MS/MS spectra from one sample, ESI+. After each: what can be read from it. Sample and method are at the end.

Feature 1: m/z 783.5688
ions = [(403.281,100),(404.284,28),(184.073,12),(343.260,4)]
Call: Ion formula probably C46H80NaO8+. This ion alone may not settle the call. RT 10.2 min.

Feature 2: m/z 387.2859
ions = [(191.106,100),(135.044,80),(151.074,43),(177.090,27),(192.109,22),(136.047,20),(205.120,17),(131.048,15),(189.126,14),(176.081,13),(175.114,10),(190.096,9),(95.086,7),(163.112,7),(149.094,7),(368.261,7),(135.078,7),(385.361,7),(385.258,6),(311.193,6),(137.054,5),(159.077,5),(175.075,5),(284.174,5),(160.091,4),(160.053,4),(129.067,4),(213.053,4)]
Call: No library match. No confident formula. Fragments with one fitting formula: 163.112 C11H15O+, 95.086 C7H11+. RT 10.1 min.

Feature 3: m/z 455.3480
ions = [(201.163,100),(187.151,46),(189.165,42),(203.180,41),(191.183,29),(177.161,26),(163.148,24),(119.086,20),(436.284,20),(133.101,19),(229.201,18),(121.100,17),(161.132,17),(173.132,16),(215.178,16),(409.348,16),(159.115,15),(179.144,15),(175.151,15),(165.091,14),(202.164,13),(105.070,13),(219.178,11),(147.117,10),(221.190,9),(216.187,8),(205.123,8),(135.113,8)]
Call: Assigned ions: 203.180 C15H23+, 201.163 C15H21+, 163.148 C12H19+. Likely formula C30H46O3 ([M+H]+, ion C30H47O3+). Likely class: Prenol lipids. RT 10.2 min.
Structure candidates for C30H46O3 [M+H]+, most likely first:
  3-Hydroxy-11-ursen-28,13-olide, CC1CCC23CCC4(C)C5(C)CCC6C(C)(C)C(O)CCC6(C)C5C=CC4(OC2=O)C3C1C: 0.24
  Betulonic acid, C=C(C)C1CCC2(C(=O)O)CCC3(C)C(CCC4C5(C)CCC(=O)C(C)(C)C5CCC43C)C12: 0.04
  other: 0.72

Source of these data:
Organism or sample type: Homo sapiens and Solanum lycopersicum mixture
MS platform: maXis
Study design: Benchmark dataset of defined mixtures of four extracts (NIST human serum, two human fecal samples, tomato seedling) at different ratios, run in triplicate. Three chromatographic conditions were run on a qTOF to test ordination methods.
Sample: material: mixture of human serum (NIST SRM 1950), human fecal extracts and tomato seedling extract; serum percent: 0; extract: 70/30 methanol/water, SPE Oasis HLB
Title: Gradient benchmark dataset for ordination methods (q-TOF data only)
